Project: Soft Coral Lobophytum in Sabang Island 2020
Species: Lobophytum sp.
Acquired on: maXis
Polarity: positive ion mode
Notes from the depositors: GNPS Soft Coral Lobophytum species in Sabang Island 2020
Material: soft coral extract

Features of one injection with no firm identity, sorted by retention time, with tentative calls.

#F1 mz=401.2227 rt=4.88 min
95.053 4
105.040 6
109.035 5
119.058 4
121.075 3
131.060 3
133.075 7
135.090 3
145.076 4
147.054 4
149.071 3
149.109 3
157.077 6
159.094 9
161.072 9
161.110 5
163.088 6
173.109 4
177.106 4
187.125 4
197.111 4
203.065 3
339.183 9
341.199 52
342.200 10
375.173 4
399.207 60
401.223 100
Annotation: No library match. Formula: undetermined. Fragments with one fitting formula: 145.076 C9H9N2+.

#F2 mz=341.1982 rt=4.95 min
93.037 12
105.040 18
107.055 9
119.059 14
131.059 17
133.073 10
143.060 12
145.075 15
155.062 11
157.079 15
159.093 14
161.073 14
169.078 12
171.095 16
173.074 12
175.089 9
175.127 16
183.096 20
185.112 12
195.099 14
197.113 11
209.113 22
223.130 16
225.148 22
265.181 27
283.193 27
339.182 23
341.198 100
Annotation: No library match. Formula: undetermined. Fragments with one fitting formula: 143.060 C9H7N2+.

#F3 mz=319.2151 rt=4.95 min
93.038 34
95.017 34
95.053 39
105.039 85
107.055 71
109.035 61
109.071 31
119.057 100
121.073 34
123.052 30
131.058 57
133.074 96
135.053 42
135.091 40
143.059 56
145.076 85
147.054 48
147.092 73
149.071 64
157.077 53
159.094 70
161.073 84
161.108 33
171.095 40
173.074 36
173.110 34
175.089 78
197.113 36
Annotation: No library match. Formula: undetermined. Fragments with one fitting formula: 145.076 C9H9N2+.

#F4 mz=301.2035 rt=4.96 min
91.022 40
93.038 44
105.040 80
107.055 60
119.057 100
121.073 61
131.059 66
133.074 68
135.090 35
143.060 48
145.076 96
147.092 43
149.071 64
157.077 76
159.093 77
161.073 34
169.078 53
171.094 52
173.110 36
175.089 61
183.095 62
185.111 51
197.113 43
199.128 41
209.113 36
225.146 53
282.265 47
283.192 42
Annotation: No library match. Formula: undetermined. Precursor loses H2O to 283.192.

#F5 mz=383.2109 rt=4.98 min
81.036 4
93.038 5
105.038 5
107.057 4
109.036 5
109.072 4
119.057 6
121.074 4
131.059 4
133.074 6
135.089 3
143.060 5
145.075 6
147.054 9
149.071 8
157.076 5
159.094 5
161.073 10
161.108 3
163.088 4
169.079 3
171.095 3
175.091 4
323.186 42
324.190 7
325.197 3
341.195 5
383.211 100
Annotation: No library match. Formula: undetermined. Fragments with one fitting formula: 143.060 C9H7N2+.

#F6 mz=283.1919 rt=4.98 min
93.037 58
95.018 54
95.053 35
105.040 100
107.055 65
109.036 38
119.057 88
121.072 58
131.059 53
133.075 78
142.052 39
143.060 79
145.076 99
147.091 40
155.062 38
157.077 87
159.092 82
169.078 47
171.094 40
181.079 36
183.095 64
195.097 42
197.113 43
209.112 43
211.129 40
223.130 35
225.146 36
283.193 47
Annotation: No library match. Formula: undetermined. Fragments with one fitting formula: 145.076 C9H9N2+, 143.060 C9H7N2+.

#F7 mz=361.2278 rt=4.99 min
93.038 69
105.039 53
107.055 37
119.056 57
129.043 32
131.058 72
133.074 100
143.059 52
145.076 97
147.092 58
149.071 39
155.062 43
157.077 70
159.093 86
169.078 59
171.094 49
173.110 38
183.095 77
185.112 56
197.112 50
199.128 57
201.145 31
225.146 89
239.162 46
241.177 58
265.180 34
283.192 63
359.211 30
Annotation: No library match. Formula: undetermined. Fragments with one fitting formula: 145.076 C9H9N2+.

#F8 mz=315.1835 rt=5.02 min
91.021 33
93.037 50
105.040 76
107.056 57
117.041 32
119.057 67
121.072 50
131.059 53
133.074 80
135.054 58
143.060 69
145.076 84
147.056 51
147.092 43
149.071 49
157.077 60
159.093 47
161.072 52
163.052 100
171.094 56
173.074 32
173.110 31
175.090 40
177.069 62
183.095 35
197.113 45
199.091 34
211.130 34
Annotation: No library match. Formula: undetermined. Fragments with one fitting formula: 145.076 C9H9N2+.

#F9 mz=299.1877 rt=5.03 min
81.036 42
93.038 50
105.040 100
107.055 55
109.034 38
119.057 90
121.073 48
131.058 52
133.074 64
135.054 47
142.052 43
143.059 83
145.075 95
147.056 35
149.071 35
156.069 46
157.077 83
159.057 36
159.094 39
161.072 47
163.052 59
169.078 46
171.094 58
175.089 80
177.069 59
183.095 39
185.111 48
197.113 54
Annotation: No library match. Formula: undetermined.

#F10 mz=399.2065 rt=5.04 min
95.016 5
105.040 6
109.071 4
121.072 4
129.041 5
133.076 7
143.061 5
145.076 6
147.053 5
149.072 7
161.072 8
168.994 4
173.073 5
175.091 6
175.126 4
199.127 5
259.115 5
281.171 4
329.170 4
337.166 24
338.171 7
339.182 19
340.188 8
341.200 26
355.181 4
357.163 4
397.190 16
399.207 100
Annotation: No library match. Formula: undetermined. Fragments with one fitting formula: 145.076 C9H9N2+.

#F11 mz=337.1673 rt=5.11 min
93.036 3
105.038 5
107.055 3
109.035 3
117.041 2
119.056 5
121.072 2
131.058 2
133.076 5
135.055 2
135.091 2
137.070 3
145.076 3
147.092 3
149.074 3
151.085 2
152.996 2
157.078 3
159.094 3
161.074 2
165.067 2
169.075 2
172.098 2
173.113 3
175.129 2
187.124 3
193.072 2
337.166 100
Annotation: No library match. Formula: undetermined. Fragments with one fitting formula: 145.076 C9H9N2+.

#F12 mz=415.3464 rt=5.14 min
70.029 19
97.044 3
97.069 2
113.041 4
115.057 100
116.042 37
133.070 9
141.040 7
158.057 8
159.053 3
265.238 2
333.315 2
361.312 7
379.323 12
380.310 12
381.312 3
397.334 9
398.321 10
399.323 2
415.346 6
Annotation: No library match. Formula: undetermined. Precursor loses H2O + NH3 to 380.310, 2 H2O to 379.323. Fragments with one fitting formula: 70.029 C3H4NO+.

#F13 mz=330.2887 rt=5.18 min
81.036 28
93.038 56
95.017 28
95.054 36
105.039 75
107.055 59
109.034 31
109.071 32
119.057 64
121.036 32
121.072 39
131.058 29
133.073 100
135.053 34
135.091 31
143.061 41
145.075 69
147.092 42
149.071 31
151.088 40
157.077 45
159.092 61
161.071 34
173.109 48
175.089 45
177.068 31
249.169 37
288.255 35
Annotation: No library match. Formula: undetermined.

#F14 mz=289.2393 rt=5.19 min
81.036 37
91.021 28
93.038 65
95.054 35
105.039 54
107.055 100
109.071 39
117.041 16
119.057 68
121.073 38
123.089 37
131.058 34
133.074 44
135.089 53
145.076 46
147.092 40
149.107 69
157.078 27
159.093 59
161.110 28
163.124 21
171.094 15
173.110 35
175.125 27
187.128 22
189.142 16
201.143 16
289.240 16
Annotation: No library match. Formula: undetermined. Fragments with one fitting formula: 149.107 C9H13N2+, 145.076 C9H9N2+.

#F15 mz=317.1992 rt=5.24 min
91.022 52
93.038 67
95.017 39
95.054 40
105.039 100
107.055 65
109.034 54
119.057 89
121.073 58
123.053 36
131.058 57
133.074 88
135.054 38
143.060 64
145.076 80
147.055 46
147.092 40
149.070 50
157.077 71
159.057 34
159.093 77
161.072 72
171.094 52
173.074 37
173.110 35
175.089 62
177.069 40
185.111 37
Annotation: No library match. Formula: undetermined. Fragments with one fitting formula: 145.076 C9H9N2+, 143.060 C9H7N2+.

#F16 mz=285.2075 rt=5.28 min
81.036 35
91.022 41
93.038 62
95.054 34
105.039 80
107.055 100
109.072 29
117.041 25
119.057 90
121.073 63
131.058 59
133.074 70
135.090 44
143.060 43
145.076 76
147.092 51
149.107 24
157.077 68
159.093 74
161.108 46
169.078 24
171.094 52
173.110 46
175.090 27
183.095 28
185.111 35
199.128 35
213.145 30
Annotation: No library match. Formula: undetermined. Fragments with one fitting formula: 149.107 C9H13N2+, 145.076 C9H9N2+, 143.060 C9H7N2+.

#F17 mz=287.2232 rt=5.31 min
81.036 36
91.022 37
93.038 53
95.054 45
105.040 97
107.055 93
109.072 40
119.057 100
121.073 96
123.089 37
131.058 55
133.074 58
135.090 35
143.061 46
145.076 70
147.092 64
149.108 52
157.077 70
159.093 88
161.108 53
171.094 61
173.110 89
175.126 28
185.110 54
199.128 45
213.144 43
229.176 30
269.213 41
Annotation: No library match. Formula: undetermined. Precursor loses H2O to 269.213. Fragments with one fitting formula: 161.108 C10H13N2+, 149.108 C9H13N2+, 145.076 C9H9N2+, 143.061 C9H7N2+.

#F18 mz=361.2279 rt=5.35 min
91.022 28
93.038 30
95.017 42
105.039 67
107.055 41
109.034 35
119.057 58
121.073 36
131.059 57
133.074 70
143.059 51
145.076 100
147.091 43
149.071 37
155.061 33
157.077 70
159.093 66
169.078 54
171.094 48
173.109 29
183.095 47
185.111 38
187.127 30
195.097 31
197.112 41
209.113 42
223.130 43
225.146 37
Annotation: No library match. Formula: undetermined. Fragments with one fitting formula: 145.076 C9H9N2+.

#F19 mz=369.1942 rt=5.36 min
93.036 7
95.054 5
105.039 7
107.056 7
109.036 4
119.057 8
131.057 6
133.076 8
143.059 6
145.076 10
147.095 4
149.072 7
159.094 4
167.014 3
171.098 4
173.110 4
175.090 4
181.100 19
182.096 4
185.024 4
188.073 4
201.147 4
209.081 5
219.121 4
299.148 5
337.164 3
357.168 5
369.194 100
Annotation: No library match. Formula: undetermined. Fragments with one fitting formula: 145.076 C9H9N2+.
